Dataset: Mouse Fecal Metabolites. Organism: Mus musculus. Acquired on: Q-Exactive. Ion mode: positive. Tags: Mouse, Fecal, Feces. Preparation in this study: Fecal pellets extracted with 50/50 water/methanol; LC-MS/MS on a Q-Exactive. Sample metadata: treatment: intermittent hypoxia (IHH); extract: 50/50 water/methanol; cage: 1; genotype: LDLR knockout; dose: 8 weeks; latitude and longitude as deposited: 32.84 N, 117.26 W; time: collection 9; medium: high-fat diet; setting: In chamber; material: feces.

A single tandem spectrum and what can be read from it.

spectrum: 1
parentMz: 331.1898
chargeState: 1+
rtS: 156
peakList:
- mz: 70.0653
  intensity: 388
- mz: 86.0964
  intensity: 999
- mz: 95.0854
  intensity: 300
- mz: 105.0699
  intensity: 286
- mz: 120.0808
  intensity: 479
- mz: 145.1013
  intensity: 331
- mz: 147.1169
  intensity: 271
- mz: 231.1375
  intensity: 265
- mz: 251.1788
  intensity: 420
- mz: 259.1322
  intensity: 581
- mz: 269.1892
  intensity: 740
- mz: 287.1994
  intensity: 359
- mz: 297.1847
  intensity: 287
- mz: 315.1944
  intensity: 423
Mass differences fit CO2 to 287.1994. Fragments with one fitting formula: 147.1169 C11H15+, 145.1013 C11H13+, 120.0808 C8H10N+, 105.0699 C8H9+, 95.0854 C7H11+, 86.0964 C5H12N+, 70.0653 C4H8N+. Formula: undetermined. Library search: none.
